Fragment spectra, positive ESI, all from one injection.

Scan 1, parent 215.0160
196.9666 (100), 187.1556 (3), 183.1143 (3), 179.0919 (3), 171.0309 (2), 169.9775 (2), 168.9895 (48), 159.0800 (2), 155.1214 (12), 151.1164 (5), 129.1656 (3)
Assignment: The ion is C6H8NaO7+. This scan alone may not settle the call. Much of the strong signal is not assigned to this ion. tR 3.7 min.

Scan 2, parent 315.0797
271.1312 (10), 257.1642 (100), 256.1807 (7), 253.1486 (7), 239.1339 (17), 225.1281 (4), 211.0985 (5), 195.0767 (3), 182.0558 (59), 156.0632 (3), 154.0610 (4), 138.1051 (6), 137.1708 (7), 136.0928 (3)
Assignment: Best ion formula, uncertain: C10H16N2NaO8+. This scan alone may not settle the call. Much of the strong signal is not assigned to this ion. tR 3.7 min.

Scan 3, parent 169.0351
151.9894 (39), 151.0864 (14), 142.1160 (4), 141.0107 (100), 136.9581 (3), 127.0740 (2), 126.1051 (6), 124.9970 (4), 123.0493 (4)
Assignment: The ion is C5H5N4O3+. This scan alone may not settle the call. Much of the strong signal is not assigned to this ion. tR 3.7 min.

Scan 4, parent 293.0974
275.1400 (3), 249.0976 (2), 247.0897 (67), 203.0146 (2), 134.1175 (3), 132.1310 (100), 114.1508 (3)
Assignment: Best ion formula, uncertain: C10H17N2O8+. Another ion of the same compound would help confirm this. Much of the strong signal is not assigned to this ion. tR 3.7 min.

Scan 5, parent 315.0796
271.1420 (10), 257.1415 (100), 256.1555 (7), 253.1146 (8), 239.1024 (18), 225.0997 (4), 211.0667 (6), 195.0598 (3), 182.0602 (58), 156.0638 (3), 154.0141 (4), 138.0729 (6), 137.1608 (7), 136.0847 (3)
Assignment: Best ion formula, uncertain: C10H16N2NaO8+. This scan alone may not settle the call. Much of the strong signal is not assigned to this ion. tR 3.7 min.

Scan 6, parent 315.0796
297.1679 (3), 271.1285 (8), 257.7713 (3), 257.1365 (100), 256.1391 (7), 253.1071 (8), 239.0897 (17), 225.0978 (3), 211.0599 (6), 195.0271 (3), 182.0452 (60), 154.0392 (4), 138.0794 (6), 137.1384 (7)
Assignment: Best ion formula, uncertain: C10H16N2NaO8+. Much of the strong signal is not assigned to this ion. tR 3.7 min.

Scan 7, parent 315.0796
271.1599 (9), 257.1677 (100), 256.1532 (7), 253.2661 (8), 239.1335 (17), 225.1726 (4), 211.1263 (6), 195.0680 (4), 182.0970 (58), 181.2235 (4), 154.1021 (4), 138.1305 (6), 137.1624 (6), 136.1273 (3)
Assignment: Best ion formula, uncertain: C10H16N2NaO8+. This scan alone may not settle the call. Much of the strong signal is not assigned to this ion. tR 3.7 min.

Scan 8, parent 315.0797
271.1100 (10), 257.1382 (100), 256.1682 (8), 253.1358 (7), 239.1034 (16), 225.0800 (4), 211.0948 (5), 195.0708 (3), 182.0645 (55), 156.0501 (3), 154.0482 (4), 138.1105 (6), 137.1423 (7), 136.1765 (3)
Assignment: The ion is C10H16N2NaO8+. This scan alone may not settle the call. Much of the strong signal is not assigned to this ion. tR 3.7 min.

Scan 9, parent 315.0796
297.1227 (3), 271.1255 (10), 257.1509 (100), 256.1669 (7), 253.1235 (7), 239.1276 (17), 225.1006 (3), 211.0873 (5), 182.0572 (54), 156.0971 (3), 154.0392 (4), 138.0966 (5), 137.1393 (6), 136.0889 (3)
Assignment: Best ion formula, uncertain: C10H16N2NaO8+. This scan alone may not settle the call. Much of the strong signal is not assigned to this ion. tR 3.7 min.

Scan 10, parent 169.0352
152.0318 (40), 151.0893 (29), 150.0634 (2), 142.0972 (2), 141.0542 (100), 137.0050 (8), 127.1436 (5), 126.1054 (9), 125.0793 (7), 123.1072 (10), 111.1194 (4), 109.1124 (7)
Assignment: Best ion formula, uncertain: C5H5N4O3+. This scan alone may not settle the call. Much of the strong signal is not assigned to this ion. tR 3.7 min.

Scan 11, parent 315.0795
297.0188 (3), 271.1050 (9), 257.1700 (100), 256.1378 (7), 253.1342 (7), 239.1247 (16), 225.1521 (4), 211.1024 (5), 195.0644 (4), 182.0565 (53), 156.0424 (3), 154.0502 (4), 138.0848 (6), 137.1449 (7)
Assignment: The ion is C10H16N2NaO8+. This scan alone may not settle the call. Much of the strong signal is not assigned to this ion. tR 3.7 min.

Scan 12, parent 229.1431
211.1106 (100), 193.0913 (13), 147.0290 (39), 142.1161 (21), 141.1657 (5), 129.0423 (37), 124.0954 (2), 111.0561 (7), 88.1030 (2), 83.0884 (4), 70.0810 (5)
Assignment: The ion is C12H21O4+. This scan alone may not settle the call. Much of the strong signal is not assigned to this ion. tR 3.8 min.

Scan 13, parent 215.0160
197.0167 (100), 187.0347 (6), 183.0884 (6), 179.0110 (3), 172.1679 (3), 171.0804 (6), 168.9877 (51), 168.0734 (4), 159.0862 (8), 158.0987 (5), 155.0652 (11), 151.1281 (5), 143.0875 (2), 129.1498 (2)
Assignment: The ion is C6H8NaO7+. This scan alone may not settle the call. Much of the strong signal is not assigned to this ion. tR 3.8 min.

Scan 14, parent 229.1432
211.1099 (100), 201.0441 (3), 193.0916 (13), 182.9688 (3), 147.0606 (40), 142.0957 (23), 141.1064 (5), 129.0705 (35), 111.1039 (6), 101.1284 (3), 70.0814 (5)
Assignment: The ion is C12H21O4+. This scan alone may not settle the call. Much of the strong signal is not assigned to this ion. tR 3.8 min.

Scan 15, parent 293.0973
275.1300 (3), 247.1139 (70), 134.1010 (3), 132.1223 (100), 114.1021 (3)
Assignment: Likely metal adduct ion. This scan alone may not settle the call. Confidence 0.81. tR 3.8 min.

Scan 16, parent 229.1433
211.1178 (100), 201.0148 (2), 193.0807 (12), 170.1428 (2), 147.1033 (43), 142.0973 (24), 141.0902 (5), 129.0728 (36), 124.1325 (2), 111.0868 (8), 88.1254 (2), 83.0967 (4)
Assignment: The ion is C12H21O4+. This scan alone may not settle the call. Much of the strong signal is not assigned to this ion. tR 3.8 min.

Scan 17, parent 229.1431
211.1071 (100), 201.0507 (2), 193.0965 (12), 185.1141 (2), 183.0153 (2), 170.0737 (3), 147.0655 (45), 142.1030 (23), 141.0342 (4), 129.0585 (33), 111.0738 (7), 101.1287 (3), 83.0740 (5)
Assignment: The ion is C12H21O4+. This scan alone may not settle the call. Much of the strong signal is not assigned to this ion. tR 3.8 min.

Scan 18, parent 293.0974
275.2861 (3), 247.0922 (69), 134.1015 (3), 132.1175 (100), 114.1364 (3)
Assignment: Best ion formula, uncertain: C10H17N2O8+. Another ion of the same compound would help confirm this. Much of the strong signal is not assigned to this ion. tR 3.8 min.

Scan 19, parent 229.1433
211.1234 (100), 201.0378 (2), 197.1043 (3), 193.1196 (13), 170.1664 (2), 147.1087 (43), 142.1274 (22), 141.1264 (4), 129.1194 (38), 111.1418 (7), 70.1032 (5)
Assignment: Best ion formula, uncertain: C12H21O4+. This scan alone may not settle the call. Much of the strong signal is not assigned to this ion. tR 3.8 min.

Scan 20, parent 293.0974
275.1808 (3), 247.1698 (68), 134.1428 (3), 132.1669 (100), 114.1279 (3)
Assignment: Likely metal adduct ion. This scan alone may not settle the call. Confidence 0.80. tR 3.8 min.

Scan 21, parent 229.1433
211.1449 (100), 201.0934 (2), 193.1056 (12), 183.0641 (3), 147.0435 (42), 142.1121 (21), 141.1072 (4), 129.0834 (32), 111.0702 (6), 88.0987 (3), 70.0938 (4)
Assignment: Best ion formula, uncertain: C12H21O4+. This scan alone may not settle the call. Much of the strong signal is not assigned to this ion. tR 3.9 min.

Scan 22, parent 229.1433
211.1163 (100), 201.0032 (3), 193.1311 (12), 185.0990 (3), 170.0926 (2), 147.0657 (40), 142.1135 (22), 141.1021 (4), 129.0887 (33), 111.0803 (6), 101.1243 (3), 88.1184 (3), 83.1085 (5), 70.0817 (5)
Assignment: The ion is C12H21O4+. This scan alone may not settle the call. Much of the strong signal is not assigned to this ion. tR 3.9 min.

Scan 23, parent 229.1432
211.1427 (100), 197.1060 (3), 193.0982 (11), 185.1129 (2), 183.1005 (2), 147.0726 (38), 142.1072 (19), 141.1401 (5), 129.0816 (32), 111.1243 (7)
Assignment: Best ion formula, uncertain: C12H21O4+. This scan alone may not settle the call. Much of the strong signal is not assigned to this ion. tR 3.9 min.

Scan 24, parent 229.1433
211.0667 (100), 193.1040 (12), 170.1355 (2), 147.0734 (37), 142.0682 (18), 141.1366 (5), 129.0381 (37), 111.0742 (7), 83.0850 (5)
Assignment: Best ion formula, uncertain: C12H21O4+. This scan alone may not settle the call. Much of the strong signal is not assigned to this ion. tR 3.9 min.

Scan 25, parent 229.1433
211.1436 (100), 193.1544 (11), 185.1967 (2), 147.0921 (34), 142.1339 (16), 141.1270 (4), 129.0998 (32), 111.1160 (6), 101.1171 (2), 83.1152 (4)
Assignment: Best ion formula, uncertain: C12H21O4+. This scan alone may not settle the call. Much of the strong signal is not assigned to this ion. tR 3.9 min.

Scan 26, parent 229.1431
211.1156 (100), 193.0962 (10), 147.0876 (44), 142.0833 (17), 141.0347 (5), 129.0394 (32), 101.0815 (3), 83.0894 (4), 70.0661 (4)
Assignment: Best ion formula, uncertain: C12H21O4+. This scan alone may not settle the call. Much of the strong signal is not assigned to this ion. tR 3.9 min.

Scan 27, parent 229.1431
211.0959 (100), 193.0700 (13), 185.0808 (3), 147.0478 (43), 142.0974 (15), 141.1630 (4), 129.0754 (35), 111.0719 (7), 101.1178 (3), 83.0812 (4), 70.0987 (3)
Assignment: The ion is C12H21O4+. This scan alone may not settle the call. Much of the strong signal is not assigned to this ion. tR 4.0 min.

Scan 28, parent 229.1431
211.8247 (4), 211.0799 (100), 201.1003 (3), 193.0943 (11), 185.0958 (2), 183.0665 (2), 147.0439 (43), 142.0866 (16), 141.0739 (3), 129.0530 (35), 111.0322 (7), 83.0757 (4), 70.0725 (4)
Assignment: Best ion formula, uncertain: C12H21O4+. This scan alone may not settle the call. Much of the strong signal is not assigned to this ion. tR 4.0 min.

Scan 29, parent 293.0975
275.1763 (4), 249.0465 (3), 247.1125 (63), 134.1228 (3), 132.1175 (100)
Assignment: Likely metal adduct ion. This scan alone may not settle the call. Confidence 0.80. tR 4.0 min.

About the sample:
Organism or sample type: Homo sapiens
Acquired on: LTQ Orbitrap Velos (Thermo Scientific)
Preparation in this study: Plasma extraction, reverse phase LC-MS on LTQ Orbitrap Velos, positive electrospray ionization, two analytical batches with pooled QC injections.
Run details: material: maternal plasma
Data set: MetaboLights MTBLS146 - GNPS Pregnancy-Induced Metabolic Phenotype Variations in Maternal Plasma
Tags: Homo sapiens
